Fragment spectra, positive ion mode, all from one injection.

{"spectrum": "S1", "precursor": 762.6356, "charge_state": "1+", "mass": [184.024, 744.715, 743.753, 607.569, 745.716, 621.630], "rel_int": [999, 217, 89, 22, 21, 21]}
Ion formula probably C43H89NO7P+. A better scan would help confirm this. It comes off at 1404 s.

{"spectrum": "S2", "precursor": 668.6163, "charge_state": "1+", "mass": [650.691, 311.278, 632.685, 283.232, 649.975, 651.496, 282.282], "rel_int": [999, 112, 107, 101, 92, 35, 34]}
Ion formula probably C41H82NO5+. Much of the strong signal is not assigned to this ion. It comes off at 1410 s.

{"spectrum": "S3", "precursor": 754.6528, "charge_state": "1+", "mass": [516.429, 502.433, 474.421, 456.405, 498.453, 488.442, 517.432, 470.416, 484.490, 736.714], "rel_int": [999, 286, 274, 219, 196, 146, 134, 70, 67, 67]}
Composition C45H88NO7+; not identified further. A better scan would help confirm this. It comes off at 1396 s.

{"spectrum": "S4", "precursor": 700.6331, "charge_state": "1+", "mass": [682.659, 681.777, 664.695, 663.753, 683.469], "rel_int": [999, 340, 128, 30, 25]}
Composition C42H84NO6+; not identified further. The selected precursor is its M+2 isotope peak. It comes off at 1417 s.

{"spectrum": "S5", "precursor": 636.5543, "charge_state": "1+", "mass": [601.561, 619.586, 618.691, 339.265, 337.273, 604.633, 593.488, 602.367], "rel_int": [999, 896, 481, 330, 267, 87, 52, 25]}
Likely inorganic or metal-containing ion. Confidence 0.80. It comes off at 1368 s.

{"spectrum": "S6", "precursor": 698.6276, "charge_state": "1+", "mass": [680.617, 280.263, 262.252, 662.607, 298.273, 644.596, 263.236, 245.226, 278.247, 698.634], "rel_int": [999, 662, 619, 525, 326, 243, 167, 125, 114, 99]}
Mass differences fit H2O to 680.617, 2 H2O to 662.607, 3 H2O to 644.596. C42H84NO6+; most likely C42H83NO6 as [M+H]+. No structure assigned. Confidence 0.99. It comes off at 1412 s.

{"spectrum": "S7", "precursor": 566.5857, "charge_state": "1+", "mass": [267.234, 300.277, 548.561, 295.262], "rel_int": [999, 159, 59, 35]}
Ion formula probably C37H76NO2+. A better scan would help confirm this. It comes off at 1383 s.

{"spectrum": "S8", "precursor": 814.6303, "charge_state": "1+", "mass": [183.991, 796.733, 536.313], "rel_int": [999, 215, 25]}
Ion formula probably C46H89NO8P+. Confidence 0.59. It comes off at 1391 s.

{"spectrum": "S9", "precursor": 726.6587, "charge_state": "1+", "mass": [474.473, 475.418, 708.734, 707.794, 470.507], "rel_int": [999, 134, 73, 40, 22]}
Composition C44H88NO6+; not identified further. A better scan would help confirm this. It comes off at 1387 s.

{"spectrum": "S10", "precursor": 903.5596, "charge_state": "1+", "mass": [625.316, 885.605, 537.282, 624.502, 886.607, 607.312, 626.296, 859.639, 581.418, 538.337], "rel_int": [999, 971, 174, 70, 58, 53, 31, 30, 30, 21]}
Tentatively C=Cc1c(C)c2cc3nc(c4c5nc(cc6[nH]c(cc1[nH]2)c(C)c6CC)C(C)=C5C(=O)OC4(O)C(=O)OC)C(CCC(=O)OCC=C(C)CCCC(C)CCCC(C)CCCC(C)C)C3C or a related isomer (C55H74N4O7, [M+H]+). A better scan would help confirm this. Confidence 0.57. It comes off at 1373 s.
Candidates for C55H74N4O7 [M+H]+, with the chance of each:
C=Cc1c(C)c2cc3nc(c4c5nc(cc6[nH]c(cc1[nH]2)c(C)c6CC)C(C)=C5C(=O)OC4(O)C(=O)OC)C(CCC(=O)OCC=C(C)CCCC(C)CCCC(C)CCCC(C)C)C3C, p=0.57
something else, p=0.43

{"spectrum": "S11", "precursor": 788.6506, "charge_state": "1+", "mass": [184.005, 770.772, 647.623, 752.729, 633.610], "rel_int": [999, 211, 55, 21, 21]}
Ion formula probably C45H91NO7P+. It comes off at 1408 s.

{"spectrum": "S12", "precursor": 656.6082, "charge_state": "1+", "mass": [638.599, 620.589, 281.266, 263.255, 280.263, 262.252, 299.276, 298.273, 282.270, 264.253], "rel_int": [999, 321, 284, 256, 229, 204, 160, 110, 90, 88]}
Mass differences fit H2O to 638.599, 2 H2O to 620.589. Ion formula probably C40H80NO5+. The selected precursor is its M+2 isotope peak. It comes off at 1411 s.

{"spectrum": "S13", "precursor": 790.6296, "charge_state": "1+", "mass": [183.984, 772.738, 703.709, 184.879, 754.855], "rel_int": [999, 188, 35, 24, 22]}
Ion formula probably C44H89NO8P+. Much of the strong signal is not assigned to this ion. It comes off at 1372 s.

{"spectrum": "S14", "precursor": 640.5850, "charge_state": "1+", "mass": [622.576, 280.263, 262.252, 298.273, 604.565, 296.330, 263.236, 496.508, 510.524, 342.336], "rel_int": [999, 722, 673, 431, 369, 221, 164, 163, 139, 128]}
Mass differences fit H2O to 622.576, 2 H2O to 604.565. Tentatively the lipid Cer 39:1;O4 (C39H77NO5, [M+H]+). Confidence 0.59. It comes off at 1368 s.

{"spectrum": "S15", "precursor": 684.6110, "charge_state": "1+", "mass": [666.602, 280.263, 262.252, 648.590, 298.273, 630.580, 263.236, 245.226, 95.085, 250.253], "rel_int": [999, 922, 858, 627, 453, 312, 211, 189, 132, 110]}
Mass differences fit H2O to 666.602, 2 H2O to 648.590, 3 H2O to 630.580. Tentatively the lipid Cer 41:1;O5 (C41H81NO6, [M+H]+). Confidence 0.86. It comes off at 1382 s.

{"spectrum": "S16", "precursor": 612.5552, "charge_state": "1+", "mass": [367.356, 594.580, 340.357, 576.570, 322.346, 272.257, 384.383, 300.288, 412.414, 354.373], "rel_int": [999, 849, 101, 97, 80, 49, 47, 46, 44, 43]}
Likely inorganic or metal-containing ion. A better scan would help confirm this. Confidence 0.78. It comes off at 1417 s.

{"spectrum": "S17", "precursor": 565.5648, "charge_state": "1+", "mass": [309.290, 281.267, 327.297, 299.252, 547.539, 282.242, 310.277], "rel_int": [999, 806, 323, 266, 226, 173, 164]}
Composition C36H73N2O2+; not identified further. A better scan would help confirm this. Much of the strong signal is not assigned to this ion. It comes off at 1398 s.

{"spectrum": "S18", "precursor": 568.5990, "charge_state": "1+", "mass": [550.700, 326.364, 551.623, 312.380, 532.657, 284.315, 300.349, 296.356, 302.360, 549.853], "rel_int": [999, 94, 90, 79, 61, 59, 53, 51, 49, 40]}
Likely inorganic or metal-containing ion. A better scan would help confirm this. Confidence 0.76. It comes off at 1406 s.

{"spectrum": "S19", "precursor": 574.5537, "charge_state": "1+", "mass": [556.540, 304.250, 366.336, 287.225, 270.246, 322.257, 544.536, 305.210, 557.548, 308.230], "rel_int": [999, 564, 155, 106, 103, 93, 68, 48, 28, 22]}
Ion formula probably C38H72NO2+. A better scan would help confirm this. It comes off at 1378 s.

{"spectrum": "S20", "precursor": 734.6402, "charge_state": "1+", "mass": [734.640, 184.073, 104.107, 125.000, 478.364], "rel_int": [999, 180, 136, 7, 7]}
Tentatively the lipid PC O-34:0 (C42H88NO6P, [M+H]+). Confidence 0.57. It comes off at 1369 s.

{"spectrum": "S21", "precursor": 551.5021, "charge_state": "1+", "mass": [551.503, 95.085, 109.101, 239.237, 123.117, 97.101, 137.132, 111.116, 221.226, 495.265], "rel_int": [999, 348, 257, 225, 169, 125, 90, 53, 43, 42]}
Composition C35H67O4+; not identified further. Confidence 1.00. It comes off at 1409 s.

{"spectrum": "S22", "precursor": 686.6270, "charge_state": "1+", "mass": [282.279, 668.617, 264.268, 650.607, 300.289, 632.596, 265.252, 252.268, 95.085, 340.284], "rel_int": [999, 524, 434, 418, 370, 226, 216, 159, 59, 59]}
Mass differences fit H2O to 668.617, 2 H2O to 650.607, 3 H2O to 632.596. Tentatively the lipid Cer 41:0;O5 (C41H83NO6, [M+H]+). Confidence 0.78. It comes off at 1410 s.

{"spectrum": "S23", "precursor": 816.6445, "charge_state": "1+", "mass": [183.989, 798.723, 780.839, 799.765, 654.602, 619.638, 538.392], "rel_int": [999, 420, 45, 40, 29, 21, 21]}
Ion formula probably C46H91NO8P+. A better scan would help confirm this. It comes off at 1417 s.

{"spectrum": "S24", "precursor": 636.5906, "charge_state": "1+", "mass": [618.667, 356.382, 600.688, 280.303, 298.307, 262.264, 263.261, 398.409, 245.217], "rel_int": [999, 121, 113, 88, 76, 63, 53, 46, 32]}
Composition C40H78NO4+; not identified further. A better scan would help confirm this. Much of the strong signal is not assigned to this ion. It comes off at 1411 s.

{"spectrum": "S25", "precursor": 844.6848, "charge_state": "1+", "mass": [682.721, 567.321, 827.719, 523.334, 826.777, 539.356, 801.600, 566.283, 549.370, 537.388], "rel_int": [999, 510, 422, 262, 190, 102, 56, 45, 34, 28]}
Composition C48H94NO10+; not identified further. A better scan would help confirm this. It comes off at 1413 s.

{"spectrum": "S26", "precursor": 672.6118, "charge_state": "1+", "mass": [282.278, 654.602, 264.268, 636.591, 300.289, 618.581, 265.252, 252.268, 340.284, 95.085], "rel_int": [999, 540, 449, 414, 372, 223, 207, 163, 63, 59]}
Mass differences fit H2O to 654.602, 2 H2O to 636.591, 3 H2O to 618.581. Tentatively the lipid Cer 40:0;O5 (C40H81NO6, [M+H]+). Confidence 0.68. It comes off at 1378 s.

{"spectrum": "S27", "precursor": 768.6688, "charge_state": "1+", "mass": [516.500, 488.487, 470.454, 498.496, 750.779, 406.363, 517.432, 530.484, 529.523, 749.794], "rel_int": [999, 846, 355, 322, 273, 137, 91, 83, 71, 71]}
Composition C46H90NO7+; not identified further. A better scan would help confirm this. It comes off at 1406 s.

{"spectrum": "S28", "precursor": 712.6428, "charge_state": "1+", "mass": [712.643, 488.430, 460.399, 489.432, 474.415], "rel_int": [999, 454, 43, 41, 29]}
Ion formula probably C43H86NO6+. Confidence 0.52. It comes off at 1375 s.

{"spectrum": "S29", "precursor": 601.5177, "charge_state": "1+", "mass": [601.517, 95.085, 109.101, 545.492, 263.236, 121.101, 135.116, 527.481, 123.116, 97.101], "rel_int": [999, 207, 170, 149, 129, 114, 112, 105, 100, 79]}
C39H69O4+; most likely C39H70O5 as [M+H-H2O]+. No structure assigned. Confidence 0.85. It comes off at 1370 s.

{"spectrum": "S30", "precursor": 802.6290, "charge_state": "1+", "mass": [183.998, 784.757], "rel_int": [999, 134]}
Ion formula probably C45H89NO8P+. Much of the strong signal is not assigned to this ion. It comes off at 1372 s.

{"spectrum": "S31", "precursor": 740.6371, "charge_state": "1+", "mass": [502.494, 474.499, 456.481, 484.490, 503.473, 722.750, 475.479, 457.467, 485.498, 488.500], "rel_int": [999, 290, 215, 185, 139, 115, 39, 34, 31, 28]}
Composition C44H86NO7+; not identified further. A better scan would help confirm this. It comes off at 1374 s.

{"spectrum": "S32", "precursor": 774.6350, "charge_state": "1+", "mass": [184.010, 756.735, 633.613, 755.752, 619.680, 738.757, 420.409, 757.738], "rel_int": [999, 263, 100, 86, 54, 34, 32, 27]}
Ion formula probably C44H89NO7P+. A better scan would help confirm this. Much of the strong signal is not assigned to this ion. It comes off at 1396 s.

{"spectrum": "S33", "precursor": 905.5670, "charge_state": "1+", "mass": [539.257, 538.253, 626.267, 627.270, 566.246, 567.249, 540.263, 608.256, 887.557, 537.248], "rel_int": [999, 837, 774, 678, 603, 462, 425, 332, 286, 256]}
Mass differences fit H2O to 887.557. Tentatively C=Cc1c(C)c2cc3nc(c4c5nc(cc6[nH]c(cc1[nH]2)c(C)c6CC)C(C)=C5C(=O)OC4(O)C(=O)OC)C(CCC(=O)OCC=C(C)CCCC(C)CCCC(C)CCCC(C)C)C3C or a related isomer (C55H74N4O7, [M+H]+). The selected precursor is its M+2 isotope peak. Confidence 0.57. It comes off at 1366 s.

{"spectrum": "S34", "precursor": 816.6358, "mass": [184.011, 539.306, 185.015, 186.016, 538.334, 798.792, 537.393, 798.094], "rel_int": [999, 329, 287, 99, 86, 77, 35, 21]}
Ion formula probably C46H89NO8P+. The selected precursor is its M+2 isotope peak. It comes off at 1372 s.

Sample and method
Source given for the study: soil microbial community
MS platform: LTQ Orbitrap Velos Pro
Time: 10 min after wet-up
Material: arid grassland soil
Treatment: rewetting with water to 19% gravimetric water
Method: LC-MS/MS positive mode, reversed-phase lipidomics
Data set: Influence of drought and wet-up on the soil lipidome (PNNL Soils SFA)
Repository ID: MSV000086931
